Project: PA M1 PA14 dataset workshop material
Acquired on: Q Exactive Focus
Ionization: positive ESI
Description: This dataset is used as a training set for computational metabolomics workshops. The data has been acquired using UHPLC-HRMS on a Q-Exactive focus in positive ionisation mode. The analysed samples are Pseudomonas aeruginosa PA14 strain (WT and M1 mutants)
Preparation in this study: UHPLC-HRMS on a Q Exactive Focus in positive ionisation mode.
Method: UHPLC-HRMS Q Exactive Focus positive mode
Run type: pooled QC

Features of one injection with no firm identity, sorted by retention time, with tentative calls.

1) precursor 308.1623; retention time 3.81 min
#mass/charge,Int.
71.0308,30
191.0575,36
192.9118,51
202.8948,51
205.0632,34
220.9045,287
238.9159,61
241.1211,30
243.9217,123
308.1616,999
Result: Ion formula C18H23NNaO2+; adduct and structure open. This ion alone may not settle the call.

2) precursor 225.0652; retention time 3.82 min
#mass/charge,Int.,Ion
179.0605,176,C12H7N2+ loss of CH2O2
207.0553,647,C13H7N2O+ loss of H2O
225.0659,999,C13H9N2O2+ (precursor)
Result: Likely phenazine-1-carboxylic acid, O=C(O)c1cccc2nc3ccccc3nc12 (C13H8N2O2, [M+H]+). (p = 0.90).
Ranked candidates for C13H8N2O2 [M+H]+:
  phenazine-1-carboxylic acid, O=C(O)c1cccc2nc3ccccc3nc12, p=90%
  something else, p=10%

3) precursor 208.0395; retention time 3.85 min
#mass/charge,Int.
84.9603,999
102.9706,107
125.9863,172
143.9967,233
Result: Probably not a sample metabolite as such: calcium adduct ion, CaC7H10N3O2+. (p = 0.80)

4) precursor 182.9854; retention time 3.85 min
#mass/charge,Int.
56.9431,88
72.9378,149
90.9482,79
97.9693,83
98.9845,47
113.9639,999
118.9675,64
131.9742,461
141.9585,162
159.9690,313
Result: Reads as inorganic or metal-containing ion. (p = 0.80)

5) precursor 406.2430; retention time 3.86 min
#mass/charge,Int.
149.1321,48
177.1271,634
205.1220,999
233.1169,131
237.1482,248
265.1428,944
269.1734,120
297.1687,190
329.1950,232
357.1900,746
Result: Likely formula C19H32O8 ([M+NH4]+, ion C19H36NO8+).

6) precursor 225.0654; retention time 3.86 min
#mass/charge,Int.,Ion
179.0602,200,C12H7N2+ loss of CH2O2
207.0549,623,C13H7N2O+ loss of H2O
225.0654,999,C13H9N2O2+ (precursor)
Result: Likely phenazine-1-carboxylic acid, O=C(O)c1cccc2nc3ccccc3nc12 (C13H8N2O2, [M+H]+). Likely class: Diazanaphthalenes. (p = 0.90).
Ranked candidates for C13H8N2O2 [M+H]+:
  phenazine-1-carboxylic acid, O=C(O)c1cccc2nc3ccccc3nc12, p=90%
  something else, p=10%

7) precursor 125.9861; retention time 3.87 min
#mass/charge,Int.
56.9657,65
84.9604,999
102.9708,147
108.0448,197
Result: Probably not a sample metabolite as such: calcium adduct ion, CaC3H4NO2+. (p = 0.65)

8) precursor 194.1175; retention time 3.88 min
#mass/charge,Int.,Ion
58.0660,147,C3H8N+
107.0493,34,C7H7O+ loss of C4H9NO
135.0441,541,C8H7O2+ loss of C3H9N
194.1175,999,C11H16NO2+ (precursor)
Result: [M]+ of C11H16NO2; best candidate, uncertain: (4-carboxyphenyl)methyl-trimethylazanium, C[N+](C)(C)Cc1ccc(C(=O)O)cc1. (p = 0.58).
Ranked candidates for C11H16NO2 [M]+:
  (4-carboxyphenyl)methyl-trimethylazanium, C[N+](C)(C)Cc1ccc(C(=O)O)cc1, p=58%
  (3-carboxyphenyl)methyl-trimethylazanium, C[N+](C)(C)Cc1cccc(C(=O)O)c1, p=6%
  something else, p=36%

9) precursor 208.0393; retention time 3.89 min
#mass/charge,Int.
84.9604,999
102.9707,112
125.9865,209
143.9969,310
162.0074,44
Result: Probably not a sample metabolite as such: calcium adduct ion, CaC7H10N3O2+. (p = 0.80)

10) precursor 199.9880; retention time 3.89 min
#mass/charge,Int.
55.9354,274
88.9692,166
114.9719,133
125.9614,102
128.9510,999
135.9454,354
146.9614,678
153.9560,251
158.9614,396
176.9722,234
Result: Reads as inorganic or metal-containing ion. (p = 0.80)

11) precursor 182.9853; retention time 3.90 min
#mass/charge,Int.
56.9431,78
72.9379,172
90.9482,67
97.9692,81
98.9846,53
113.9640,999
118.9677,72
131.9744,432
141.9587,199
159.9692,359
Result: Reads as inorganic or metal-containing ion. (p = 0.80)

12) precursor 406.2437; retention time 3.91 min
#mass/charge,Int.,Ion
149.1323,50,C11H17+
177.1273,643,C12H17O+
205.1223,999,C13H17O2+
233.1172,133,
237.1484,275,
265.1433,949,
269.1740,83,
297.1694,165,C16H25O5+
329.1953,212,C17H29O6+ loss of C2H7NO2
357.1904,659,C18H29O7+ loss of CH7NO
Result: Likely formula C19H32O8 ([M+NH4]+, ion C19H36NO8+). Likely class: Carboxylic acids and derivatives. (p = 0.76)

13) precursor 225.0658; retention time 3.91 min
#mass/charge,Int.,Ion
179.0602,173,C12H7N2+ loss of CH2O2
207.0551,601,C13H7N2O+ loss of H2O
225.0657,999,C13H9N2O2+ (precursor)
Result: Likely phenazine-1-carboxylic acid, O=C(O)c1cccc2nc3ccccc3nc12 (C13H8N2O2, [M+H]+). Likely class: Diazanaphthalenes. (p = 0.90).
Ranked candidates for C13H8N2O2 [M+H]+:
  phenazine-1-carboxylic acid, O=C(O)c1cccc2nc3ccccc3nc12, p=90%
  something else, p=10%

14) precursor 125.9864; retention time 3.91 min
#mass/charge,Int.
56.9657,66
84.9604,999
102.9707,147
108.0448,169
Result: Probably not a sample metabolite as such: calcium adduct ion, CaC3H4NO2+. (p = 0.65)

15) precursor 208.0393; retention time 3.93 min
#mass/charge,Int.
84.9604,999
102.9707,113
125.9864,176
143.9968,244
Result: Probably not a sample metabolite as such: calcium adduct ion, CaC7H10N3O2+. (p = 0.80)

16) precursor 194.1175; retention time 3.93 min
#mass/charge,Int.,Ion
58.0660,153,C3H8N+
107.0495,37,C7H7O+ loss of C4H9NO
135.0441,565,C8H7O2+ loss of C3H9N
194.1175,999,C11H16NO2+ (precursor)
Result: [M]+ of C11H16NO2; best candidate, uncertain: (4-carboxyphenyl)methyl-trimethylazanium, C[N+](C)(C)Cc1ccc(C(=O)O)cc1. (p = 0.58).
Ranked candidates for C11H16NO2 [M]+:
  (4-carboxyphenyl)methyl-trimethylazanium, C[N+](C)(C)Cc1ccc(C(=O)O)cc1, p=58%
  (3-carboxyphenyl)methyl-trimethylazanium, C[N+](C)(C)Cc1cccc(C(=O)O)c1, p=6%
  something else, p=36%

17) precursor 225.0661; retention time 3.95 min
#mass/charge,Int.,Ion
113.9643,30,
179.0605,174,C12H7N2+ loss of CH2O2
207.0555,619,C13H7N2O+ loss of H2O
225.0660,999,C13H9N2O2+ (precursor)
Result: Likely phenazine-1-carboxylic acid, O=C(O)c1cccc2nc3ccccc3nc12 (C13H8N2O2, [M+H]+). This scan alone may not settle the call. (p = 0.87).
Ranked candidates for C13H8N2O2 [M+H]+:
  phenazine-1-carboxylic acid, O=C(O)c1cccc2nc3ccccc3nc12, p=87%
  something else, p=13%

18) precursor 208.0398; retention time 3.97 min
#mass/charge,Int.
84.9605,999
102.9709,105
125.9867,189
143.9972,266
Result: Probably not a sample metabolite as such: calcium adduct ion, CaC7H10N3O2+. (p = 0.80)

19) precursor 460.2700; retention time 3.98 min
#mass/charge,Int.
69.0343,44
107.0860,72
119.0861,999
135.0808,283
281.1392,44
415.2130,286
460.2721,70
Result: Ranked ion formulas (unconfirmed): C26H38NO6+ (score 0.84, explains 83%). If C26H38NO6+: fragments: 415.2130 C24H31O6+, 281.1392 C15H21O5+, 135.0808 C9H11O+, 119.0861 C9H11+, 107.0860 C8H11+, 69.0343 C4H5O+. Neutral losses: C2H7N to 415.2130.

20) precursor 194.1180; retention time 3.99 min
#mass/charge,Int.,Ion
58.0661,159,C3H8N+
107.0495,38,C7H7O+ loss of C4H9NO
135.0443,577,C8H7O2+ loss of C3H9N
194.1178,999,C11H16NO2+ (precursor)
Result: [M]+ of C11H16NO2; best candidate, uncertain: (4-carboxyphenyl)methyl-trimethylazanium, C[N+](C)(C)Cc1ccc(C(=O)O)cc1. (p = 0.58).
Ranked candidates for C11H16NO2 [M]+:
  (4-carboxyphenyl)methyl-trimethylazanium, C[N+](C)(C)Cc1ccc(C(=O)O)cc1, p=58%
  (3-carboxyphenyl)methyl-trimethylazanium, C[N+](C)(C)Cc1cccc(C(=O)O)c1, p=6%
  something else, p=36%

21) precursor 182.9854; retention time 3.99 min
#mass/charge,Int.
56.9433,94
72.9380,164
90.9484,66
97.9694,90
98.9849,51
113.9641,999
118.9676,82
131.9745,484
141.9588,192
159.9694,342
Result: Reads as inorganic or metal-containing ion. (p = 0.80)

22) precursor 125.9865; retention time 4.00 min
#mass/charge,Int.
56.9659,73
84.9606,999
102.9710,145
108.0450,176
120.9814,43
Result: Probably not a sample metabolite as such: calcium adduct ion, CaC3H4NO2+. (p = 0.65)

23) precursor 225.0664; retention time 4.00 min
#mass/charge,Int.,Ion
101.9505,28,
113.9641,28,
179.0608,193,C12H7N2+ loss of CH2O2
207.0558,600,C13H7N2O+ loss of H2O
225.0663,999,C13H9N2O2+ (precursor)
Result: Likely phenazine-1-carboxylic acid, O=C(O)c1cccc2nc3ccccc3nc12 (C13H8N2O2, [M+H]+). Likely class: Diazanaphthalenes. (p = 0.89).
Ranked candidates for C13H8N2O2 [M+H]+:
  phenazine-1-carboxylic acid, O=C(O)c1cccc2nc3ccccc3nc12, p=89%
  something else, p=11%

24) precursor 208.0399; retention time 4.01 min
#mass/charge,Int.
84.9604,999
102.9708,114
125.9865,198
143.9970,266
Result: Probably not a sample metabolite as such: calcium adduct ion, CaC7H10N3O2+. (p = 0.80)

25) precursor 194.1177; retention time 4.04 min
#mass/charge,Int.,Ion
58.0661,193,C3H8N+
107.0496,41,C7H7O+ loss of C4H9NO
135.0442,567,C8H7O2+ loss of C3H9N
194.1176,999,C11H16NO2+ (precursor)
Result: [M]+ of C11H16NO2; best candidate, uncertain: (4-carboxyphenyl)methyl-trimethylazanium, C[N+](C)(C)Cc1ccc(C(=O)O)cc1. (p = 0.58).
Ranked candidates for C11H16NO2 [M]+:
  (4-carboxyphenyl)methyl-trimethylazanium, C[N+](C)(C)Cc1ccc(C(=O)O)cc1, p=58%
  (3-carboxyphenyl)methyl-trimethylazanium, C[N+](C)(C)Cc1cccc(C(=O)O)c1, p=6%
  something else, p=36%

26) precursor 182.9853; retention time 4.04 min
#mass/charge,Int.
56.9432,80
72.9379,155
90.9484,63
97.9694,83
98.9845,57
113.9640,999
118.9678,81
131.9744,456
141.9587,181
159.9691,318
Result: Reads as inorganic or metal-containing ion. (p = 0.80)

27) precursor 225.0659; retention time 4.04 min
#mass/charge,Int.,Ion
113.9641,26,
179.0602,140,C12H7N2+ loss of CH2O2
207.0551,458,C13H7N2O+ loss of H2O
225.0657,999,C13H9N2O2+ (precursor)
Result: Likely phenazine-1-carboxylic acid, O=C(O)c1cccc2nc3ccccc3nc12 (C13H8N2O2, [M+H]+). Likely class: Diazanaphthalenes. (p = 0.89).
Ranked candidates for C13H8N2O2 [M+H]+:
  phenazine-1-carboxylic acid, O=C(O)c1cccc2nc3ccccc3nc12, p=89%
  something else, p=11%

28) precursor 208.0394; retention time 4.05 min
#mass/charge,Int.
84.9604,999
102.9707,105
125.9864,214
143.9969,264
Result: Probably not a sample metabolite as such: calcium adduct ion, CaC7H10N3O2+. (p = 0.80)

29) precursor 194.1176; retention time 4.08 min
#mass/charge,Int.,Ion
58.0660,157,C3H8N+
107.0495,31,C7H7O+ loss of C4H9NO
135.0441,604,C8H7O2+ loss of C3H9N
194.1175,999,C11H16NO2+ (precursor)
Result: [M]+ of C11H16NO2; best candidate, uncertain: (4-carboxyphenyl)methyl-trimethylazanium, C[N+](C)(C)Cc1ccc(C(=O)O)cc1. (p = 0.58).
Ranked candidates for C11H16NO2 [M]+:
  (4-carboxyphenyl)methyl-trimethylazanium, C[N+](C)(C)Cc1ccc(C(=O)O)cc1, p=58%
  (3-carboxyphenyl)methyl-trimethylazanium, C[N+](C)(C)Cc1cccc(C(=O)O)c1, p=6%
  something else, p=36%

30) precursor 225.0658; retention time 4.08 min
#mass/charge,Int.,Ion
179.0602,155,C12H7N2+ loss of CH2O2
207.0552,586,C13H7N2O+ loss of H2O
225.0657,999,C13H9N2O2+ (precursor)
Result: Likely phenazine-1-carboxylic acid, O=C(O)c1cccc2nc3ccccc3nc12 (C13H8N2O2, [M+H]+). Likely class: Diazanaphthalenes. (p = 0.89).
Ranked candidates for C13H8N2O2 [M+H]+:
  phenazine-1-carboxylic acid, O=C(O)c1cccc2nc3ccccc3nc12, p=89%
  something else, p=11%
